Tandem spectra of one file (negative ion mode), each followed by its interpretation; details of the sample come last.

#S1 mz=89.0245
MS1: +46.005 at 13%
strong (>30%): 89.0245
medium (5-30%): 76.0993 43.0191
Composition C3H5O3-; not identified further. This scan alone may not settle the call. Observed at 18.6 min. CE 77.
Assigned peaks: 43.0191 C2H3O- loss of CH2O2; 89.0245 C3H5O3- (precursor)

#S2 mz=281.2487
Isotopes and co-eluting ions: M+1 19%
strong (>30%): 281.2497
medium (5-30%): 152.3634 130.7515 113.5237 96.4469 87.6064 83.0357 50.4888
Composition C18H33O2-; not identified further. This scan alone may not settle the call. Some main peaks are unassigned, so the spectrum may be mixed. Observed at 18.6 min. CE 77.

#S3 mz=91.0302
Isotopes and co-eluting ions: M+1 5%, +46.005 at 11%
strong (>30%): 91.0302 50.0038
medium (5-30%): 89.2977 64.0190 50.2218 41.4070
Ion C5H3N2-, likely [M-H]- of C5H4N2; structure open. Observed at 18.7 min. CE 77.
Assigned peaks: 50.0038 C3N- loss of C2H3N; 64.0190 C4H2N- loss of HCN; 91.0302 C5H3N2- (precursor)
Possible structures for C5H4N2 [M-H]- (probability): Pyrrole-2-carbonitrile, N#Cc1ccc[nH]1: 11%; 1H-pyrrole-3-carbonitrile, N#Cc1cc[nH]c1: 7%; pent-2-enedinitrile, N#CC=CCC#N: 3%; other: 79%

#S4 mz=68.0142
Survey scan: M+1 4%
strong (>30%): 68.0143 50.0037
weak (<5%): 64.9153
Ion C3H2NO-, likely [M-H]- of C3H3NO; structure open. This scan alone may not settle the call. Observed at 18.7 min. CE 77.
Assigned peaks: 50.0037 C3N- loss of H2O; 68.0143 C3H2NO- (precursor)

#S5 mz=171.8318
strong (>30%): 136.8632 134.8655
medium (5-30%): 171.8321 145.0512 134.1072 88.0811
Likely inorganic or metal-containing ion. Observed at 18.7 min. CE 77.

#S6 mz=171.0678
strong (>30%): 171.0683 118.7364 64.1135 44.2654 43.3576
Tentative composition C9H7N4-. This scan alone may not settle the call. The spectrum may be mixed. Observed at 18.7 min. CE 77.

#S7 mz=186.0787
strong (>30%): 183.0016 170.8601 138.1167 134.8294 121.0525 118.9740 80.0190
Composition C9H8N5-; not identified further. This scan alone may not settle the call. Some main peaks are unassigned, so the spectrum may be mixed. Observed at 18.7 min. CE 77.

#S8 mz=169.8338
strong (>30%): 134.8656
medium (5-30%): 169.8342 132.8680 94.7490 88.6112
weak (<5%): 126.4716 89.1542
Likely inorganic or metal-containing ion. This scan alone may not settle the call. Observed at 18.7 min. CE 77.

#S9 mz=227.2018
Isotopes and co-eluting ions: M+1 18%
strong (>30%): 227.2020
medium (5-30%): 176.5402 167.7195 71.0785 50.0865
Composition C14H27O2-; not identified further. This scan alone may not settle the call. Observed at 18.7 min. CE 77.

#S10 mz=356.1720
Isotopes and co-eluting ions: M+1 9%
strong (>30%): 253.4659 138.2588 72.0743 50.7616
Tentative composition C17H26NO7-. This scan alone may not settle the call. Some main peaks are unassigned, so the spectrum may be mixed. Observed at 18.7 min. CE 77.

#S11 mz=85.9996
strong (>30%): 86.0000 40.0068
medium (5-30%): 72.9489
Composition CN3O2-; not identified further. This scan alone may not settle the call. Observed at 18.7 min. CE 77.

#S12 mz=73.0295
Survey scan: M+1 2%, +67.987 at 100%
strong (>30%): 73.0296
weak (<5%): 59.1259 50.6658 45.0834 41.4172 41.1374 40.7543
Composition C3H5O2-; not identified further. This scan alone may not settle the call. Observed at 18.7 min. CE 77.

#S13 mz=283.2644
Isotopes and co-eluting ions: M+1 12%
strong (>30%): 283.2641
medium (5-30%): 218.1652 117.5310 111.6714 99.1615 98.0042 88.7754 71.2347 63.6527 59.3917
Composition C18H35O2-; not identified further. This scan alone may not settle the call. Observed at 18.7 min. CE 77.

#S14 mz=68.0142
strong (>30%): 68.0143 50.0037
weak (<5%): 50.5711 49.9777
Ion C3H2NO-, likely [M-H]- of C3H3NO; structure open. This scan alone may not settle the call. Observed at 18.7 min. CE 77.
Assigned peaks: 50.0037 C3N- loss of H2O; 68.0143 C3H2NO- (precursor)

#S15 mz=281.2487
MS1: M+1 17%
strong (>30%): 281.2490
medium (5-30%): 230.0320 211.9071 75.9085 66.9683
Composition C18H33O2-; not identified further. Observed at 18.7 min. CE 77.

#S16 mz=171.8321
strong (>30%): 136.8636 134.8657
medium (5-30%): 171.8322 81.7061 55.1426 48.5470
Likely inorganic or metal-containing ion. This scan alone may not settle the call. Observed at 18.7 min. CE 77.

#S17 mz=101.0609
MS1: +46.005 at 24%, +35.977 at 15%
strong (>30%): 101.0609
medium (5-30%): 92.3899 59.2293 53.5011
Composition C5H9O2-; not identified further. This scan alone may not settle the call. Observed at 18.7 min. CE 77.

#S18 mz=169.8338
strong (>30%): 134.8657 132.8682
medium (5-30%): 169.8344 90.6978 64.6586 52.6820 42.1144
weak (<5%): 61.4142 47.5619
Likely inorganic or metal-containing ion. This scan alone may not settle the call. Observed at 18.7 min. CE 77.

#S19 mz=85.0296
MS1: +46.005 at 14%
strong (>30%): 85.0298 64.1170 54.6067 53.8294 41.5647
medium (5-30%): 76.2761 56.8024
Tentative composition C4H5O2-. This scan alone may not settle the call. Some main peaks are unassigned, so the spectrum may be mixed. Observed at 18.8 min. CE 77.

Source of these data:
MS platform: Thermo Orbitrap Exploris 240
Preparation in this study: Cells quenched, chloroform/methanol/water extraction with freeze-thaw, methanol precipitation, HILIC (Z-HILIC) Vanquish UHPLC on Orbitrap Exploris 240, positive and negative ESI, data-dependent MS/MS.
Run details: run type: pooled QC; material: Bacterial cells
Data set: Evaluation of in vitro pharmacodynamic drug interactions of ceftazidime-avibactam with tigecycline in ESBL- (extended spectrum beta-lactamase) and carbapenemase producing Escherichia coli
